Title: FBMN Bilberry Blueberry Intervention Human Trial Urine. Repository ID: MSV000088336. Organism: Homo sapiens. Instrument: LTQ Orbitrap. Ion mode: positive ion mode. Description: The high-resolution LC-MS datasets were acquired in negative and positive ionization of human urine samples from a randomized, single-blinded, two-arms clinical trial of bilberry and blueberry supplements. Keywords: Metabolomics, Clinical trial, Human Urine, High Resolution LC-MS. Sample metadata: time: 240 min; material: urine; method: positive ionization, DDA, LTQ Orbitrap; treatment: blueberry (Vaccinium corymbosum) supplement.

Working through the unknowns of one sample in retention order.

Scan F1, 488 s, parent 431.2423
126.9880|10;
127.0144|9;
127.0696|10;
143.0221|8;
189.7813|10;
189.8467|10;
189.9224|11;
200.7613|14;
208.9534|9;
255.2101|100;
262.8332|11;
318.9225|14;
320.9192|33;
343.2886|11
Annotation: Tentative composition C25H35O6+. Some main peaks are unassigned, so the spectrum may be mixed.

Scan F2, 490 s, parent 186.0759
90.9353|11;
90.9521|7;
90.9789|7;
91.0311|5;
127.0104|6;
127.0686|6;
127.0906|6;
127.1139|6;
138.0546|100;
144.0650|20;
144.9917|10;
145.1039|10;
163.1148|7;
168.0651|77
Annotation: C8H12NO4+; most likely C8H11NO4 as [M+H]+. No structure assigned.
Peak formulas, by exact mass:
  m/z 168.0651 C8H10NO3+
  m/z 144.0650 C6H10NO3+
  m/z 138.0546 C7H8NO2+

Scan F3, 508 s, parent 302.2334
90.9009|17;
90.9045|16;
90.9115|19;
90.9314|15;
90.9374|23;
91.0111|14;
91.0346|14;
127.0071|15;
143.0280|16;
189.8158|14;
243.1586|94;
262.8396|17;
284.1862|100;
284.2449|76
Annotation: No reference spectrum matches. Formula: undetermined. Losses from the precursor: C3H9N to 243.1586.

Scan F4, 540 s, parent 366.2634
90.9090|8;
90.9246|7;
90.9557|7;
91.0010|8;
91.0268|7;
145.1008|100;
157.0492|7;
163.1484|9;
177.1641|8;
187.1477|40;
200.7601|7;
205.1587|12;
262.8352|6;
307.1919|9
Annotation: Tentative composition C21H36NO4+.
Peak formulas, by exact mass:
  m/z 205.1587 C14H21O+
  m/z 187.1477 C14H19+
  m/z 177.1641 C13H21+
  m/z 163.1484 C12H19+
  m/z 157.0492 C7H9O4+
  m/z 145.1008 C11H13+
